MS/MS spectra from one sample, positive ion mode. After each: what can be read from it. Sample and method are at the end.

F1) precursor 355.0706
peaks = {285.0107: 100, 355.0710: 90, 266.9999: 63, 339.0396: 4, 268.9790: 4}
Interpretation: Reads as siloxane background ion. (p = 0.95). It comes off at 709 s.

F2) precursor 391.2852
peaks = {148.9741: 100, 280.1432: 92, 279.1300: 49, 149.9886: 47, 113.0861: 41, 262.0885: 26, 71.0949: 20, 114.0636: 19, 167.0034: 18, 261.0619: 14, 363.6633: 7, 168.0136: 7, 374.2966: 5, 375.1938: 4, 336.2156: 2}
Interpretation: Best ion formula, uncertain: C24H39O4+. This scan alone may not settle the call. Some main peaks are unassigned, so the spectrum may be mixed. It comes off at 684 s.

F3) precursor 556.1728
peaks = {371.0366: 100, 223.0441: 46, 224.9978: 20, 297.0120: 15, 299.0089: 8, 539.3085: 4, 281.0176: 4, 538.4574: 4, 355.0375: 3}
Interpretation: Reads as siloxane background ion. This scan alone may not settle the call. (p = 0.93). It comes off at 669 s.

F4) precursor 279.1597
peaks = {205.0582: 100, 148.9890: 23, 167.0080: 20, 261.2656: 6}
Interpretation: The ion is C16H23O4+. This scan alone may not settle the call. Some main peaks are unassigned, so the spectrum may be mixed. It comes off at 690 s.

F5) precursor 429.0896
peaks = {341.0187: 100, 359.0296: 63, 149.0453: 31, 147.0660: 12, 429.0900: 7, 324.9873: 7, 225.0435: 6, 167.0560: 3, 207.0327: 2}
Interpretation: Reads as siloxane background ion. (p = 0.95). It comes off at 721 s.

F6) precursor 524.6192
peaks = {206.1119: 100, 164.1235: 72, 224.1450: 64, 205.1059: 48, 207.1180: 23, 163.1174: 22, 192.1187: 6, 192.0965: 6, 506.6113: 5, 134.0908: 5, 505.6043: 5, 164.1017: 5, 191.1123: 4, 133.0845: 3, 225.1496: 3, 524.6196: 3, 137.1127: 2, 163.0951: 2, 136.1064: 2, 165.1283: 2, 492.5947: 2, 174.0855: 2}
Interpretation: Reads as inorganic or metal-containing ion. This scan alone may not settle the call. (p = 0.78). It comes off at 706 s.

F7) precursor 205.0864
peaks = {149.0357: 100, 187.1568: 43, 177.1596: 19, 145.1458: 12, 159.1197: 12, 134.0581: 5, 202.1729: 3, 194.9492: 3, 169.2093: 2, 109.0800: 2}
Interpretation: Best ion formula, uncertain: C12H13O3+. This scan alone may not settle the call. Some main peaks are unassigned, so the spectrum may be mixed. It comes off at 694 s.

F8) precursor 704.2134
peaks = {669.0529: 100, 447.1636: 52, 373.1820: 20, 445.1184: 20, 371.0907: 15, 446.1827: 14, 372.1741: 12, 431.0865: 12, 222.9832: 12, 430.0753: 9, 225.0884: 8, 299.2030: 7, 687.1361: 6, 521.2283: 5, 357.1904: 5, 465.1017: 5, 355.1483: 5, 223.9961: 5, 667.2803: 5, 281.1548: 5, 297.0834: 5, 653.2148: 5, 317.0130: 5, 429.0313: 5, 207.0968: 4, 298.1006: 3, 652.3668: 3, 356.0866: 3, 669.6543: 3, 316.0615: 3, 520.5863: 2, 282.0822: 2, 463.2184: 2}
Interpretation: Reads as siloxane background ion. This scan alone may not settle the call. (p = 0.93). It comes off at 717 s.

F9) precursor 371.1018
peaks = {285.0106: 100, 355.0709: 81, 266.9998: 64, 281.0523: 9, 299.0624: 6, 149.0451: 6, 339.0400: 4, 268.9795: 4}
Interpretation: Reads as siloxane background ion. This scan alone may not settle the call. (p = 0.93). It comes off at 663 s.

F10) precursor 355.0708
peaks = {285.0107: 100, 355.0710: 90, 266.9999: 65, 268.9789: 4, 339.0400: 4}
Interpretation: Reads as siloxane background ion. (p = 0.95). It comes off at 718 s.

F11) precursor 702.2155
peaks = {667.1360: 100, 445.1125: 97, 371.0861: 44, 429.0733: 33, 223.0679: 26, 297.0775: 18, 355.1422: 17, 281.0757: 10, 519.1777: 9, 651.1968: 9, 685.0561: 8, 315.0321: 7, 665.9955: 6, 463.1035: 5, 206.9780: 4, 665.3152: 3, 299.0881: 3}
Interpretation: Reads as siloxane background ion. This scan alone may not settle the call. (p = 0.93). It comes off at 717 s.

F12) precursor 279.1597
peaks = {149.0238: (100, "C8H5O3+ loss of C8H18O"), 279.1570: (9, "C16H23O4+ precursor")}
Interpretation: C16H23O4+; most likely C16H22O4 as [M+H]+. No structure assigned. Class: Benzene and substituted derivatives. (p = 0.77). It comes off at 679 s.
Chance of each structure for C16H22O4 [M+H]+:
Dibutyl phthalate, CCCCOC(=O)c1ccccc1C(=O)OCCCC 27%
Diisobutyl phthalate, CC(C)COC(=O)c1ccccc1C(=O)OCC(C)C 7%
Octyl hydrogen phthalate, CCCCCCCCOC(=O)c1ccccc1C(=O)O 6%
something else 60%

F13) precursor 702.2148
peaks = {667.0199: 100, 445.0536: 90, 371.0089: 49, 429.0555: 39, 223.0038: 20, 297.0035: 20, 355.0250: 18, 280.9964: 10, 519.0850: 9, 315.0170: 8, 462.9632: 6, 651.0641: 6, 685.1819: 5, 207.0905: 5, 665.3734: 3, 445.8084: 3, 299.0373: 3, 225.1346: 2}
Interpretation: Reads as siloxane background ion. This scan alone may not settle the call. (p = 0.93). It comes off at 708 s.

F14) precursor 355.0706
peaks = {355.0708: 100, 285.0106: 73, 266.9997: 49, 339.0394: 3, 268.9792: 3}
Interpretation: Reads as siloxane background ion. (p = 0.95). It comes off at 665 s.

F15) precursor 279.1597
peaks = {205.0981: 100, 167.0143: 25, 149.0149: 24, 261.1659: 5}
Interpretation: The ion is C16H23O4+. This scan alone may not settle the call. Some main peaks are unassigned, so the spectrum may be mixed. It comes off at 701 s.

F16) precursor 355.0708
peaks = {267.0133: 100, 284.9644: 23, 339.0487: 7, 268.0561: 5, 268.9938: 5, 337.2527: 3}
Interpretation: Reads as siloxane background ion. This scan alone may not settle the call. (p = 0.93). It comes off at 718 s.

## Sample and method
Species: Homo sapiens
Mass spectrometer: LTQ Velos ETD
Method: lipidomics LC-MS/MS positive mode
Material: cerebrospinal fluid
Clinical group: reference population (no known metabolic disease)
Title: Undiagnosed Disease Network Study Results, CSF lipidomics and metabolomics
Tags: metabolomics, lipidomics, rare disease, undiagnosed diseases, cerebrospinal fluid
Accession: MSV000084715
